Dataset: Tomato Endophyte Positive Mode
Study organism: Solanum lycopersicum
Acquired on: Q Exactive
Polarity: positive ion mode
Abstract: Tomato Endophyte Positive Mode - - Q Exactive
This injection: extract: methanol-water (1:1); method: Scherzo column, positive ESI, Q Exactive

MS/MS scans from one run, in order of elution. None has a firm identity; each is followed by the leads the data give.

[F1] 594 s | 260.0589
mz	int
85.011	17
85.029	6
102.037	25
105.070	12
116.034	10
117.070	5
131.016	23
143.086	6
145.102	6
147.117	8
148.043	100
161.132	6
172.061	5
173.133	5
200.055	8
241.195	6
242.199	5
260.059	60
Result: Ion formula probably C10H14NO5S+.
Annotated peaks: 260.059 precursor; 200.055 C8H10NO5+ (C2H4S lost); 172.061 C7H10NO4+ (C3H4OS lost); 148.043 C5H10NO2S+; 131.016 C5H7O2S+; 117.070 C9H9+; 116.034 C4H6NO3+; 105.070 C8H9+; 102.037 C4H8NS+; 85.029 C4H5O2+; 85.011 C4H5S+
Ranked candidates for C10H13NO5S [M+H]+: CC1SCC(C(=O)O)N1C(=O)C1CCC(=O)O1 (in silico) (12%); not listed (88%)

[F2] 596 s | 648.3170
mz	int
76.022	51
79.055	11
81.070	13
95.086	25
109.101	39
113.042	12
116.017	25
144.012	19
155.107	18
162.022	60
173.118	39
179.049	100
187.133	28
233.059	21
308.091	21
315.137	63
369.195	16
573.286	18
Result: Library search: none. No formula scored well. Mass differences fit C2H5NO2 to 573.286. Small ions: 173.118 C9H17O3+, 155.107 C9H15O2+, 109.101 C8H13+, 95.086 C7H11+, 81.070 C6H9+, 79.055 C6H7+.

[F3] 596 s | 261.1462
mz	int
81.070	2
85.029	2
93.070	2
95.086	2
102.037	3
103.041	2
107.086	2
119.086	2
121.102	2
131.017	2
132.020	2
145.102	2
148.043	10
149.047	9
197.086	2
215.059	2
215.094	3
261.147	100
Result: Ion formula probably C14H22NaO3+. Another ion of the same compound would help confirm this.

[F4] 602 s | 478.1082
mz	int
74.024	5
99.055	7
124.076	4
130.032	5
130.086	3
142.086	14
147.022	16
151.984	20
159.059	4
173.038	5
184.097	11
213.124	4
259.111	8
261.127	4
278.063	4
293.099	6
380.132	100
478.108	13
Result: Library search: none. No formula scored well. Mass differences fit H3PO4 to 380.132. Small ions: 142.086 C7H12NO2+, 99.055 C4H7N2O+.

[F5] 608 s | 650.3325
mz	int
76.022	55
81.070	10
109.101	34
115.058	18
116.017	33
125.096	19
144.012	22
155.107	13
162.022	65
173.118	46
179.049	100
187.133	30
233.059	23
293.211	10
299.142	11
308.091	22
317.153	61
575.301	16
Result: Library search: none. No formula scored well. Mass differences fit C2H5NO2 to 575.301. Small ions: 173.118 C9H17O3+, 155.107 C9H15O2+, 125.096 C8H13O+, 109.101 C8H13+, 81.070 C6H9+.

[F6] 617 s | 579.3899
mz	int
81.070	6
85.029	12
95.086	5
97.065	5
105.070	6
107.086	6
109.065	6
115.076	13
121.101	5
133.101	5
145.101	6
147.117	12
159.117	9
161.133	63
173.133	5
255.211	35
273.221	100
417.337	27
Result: Likely Timosaponin a1, CC1CCC2(OC1)OC1CC3C4CCC5CC(OC6OC(CO)C(O)C(O)C6O)CCC5(C)C4CCC3(C)C1C2C or a close isomer (C33H54O8, [M+H]+).
Annotated peaks: 417.337 C27H45O3+; 273.221 C19H29O+; 255.211 C19H27+; 173.133 C13H17+; 161.133 C12H17+; 159.117 C12H15+; 147.117 C11H15+; 145.101 C11H13+; 133.101 C10H13+; 121.101 C9H13+; 115.076 C6H11O2+; 109.065 C7H9O+; 107.086 C8H11+; 105.070 C8H9+; 97.065 C6H9O+; 95.086 C7H11+; 85.029 C4H5O2+; 81.070 C6H9+
Ranked candidates: Timosaponin a1, CC1CCC2(OC1)OC1CC3C4CCC5CC(OC6OC(CO)C(O)C(O)C6O)CCC5(C)C4CCC3(C)C1C2C as [M+H]+ (6%); Asparagoside B, CC(CCC1(O)OC2CC3C4CCC5CC(O)CCC5(C)C4CCC3(C)C2C1C)COC1OC(CO)C(O)C(O)C1O as [M+H-H2O]+ (4%); CC1CCC2(OC1)OC1CC3C4CCC5CC(OC(O)C(O)=C(O)C(O)CCO)CCC5(C)C4CCC3(C)C1C2C as [M+H]+ (4%); not listed (86%)

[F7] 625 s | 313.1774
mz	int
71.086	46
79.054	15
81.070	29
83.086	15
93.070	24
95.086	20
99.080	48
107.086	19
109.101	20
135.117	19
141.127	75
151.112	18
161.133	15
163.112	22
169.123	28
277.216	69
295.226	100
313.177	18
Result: Composition C18H26NaO3+; not identified further. Another ion of the same compound would help confirm this.
Annotated peaks: 313.177 precursor; 169.123 C10H17O2+; 163.112 C11H15O+; 161.133 C12H17+; 151.112 C10H15O+; 141.127 C9H17O+; 135.117 C10H15+; 109.101 C8H13+; 107.086 C8H11+; 99.080 C6H11O+; 95.086 C7H11+; 93.070 C7H9+; 83.086 C6H11+; 81.070 C6H9+; 79.054 C6H7+; 71.086 C5H11+

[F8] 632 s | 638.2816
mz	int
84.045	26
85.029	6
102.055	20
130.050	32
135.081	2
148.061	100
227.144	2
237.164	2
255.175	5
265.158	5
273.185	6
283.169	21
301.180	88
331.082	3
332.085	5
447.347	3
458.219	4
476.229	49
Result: Ion C31H44NO13+, likely [M+H]+ of C31H43NO13; structure open.
Annotated peaks: 476.229 C25H34NO8+; 301.180 C19H25O3+; 283.169 C19H23O2+; 273.185 C18H25O2+; 265.158 C19H21O+; 255.175 C18H23O+; 148.061 C5H10NO4+; 130.050 C5H8NO3+; 102.055 C4H8NO2+; 85.029 C4H5O2+; 84.045 C4H6NO+
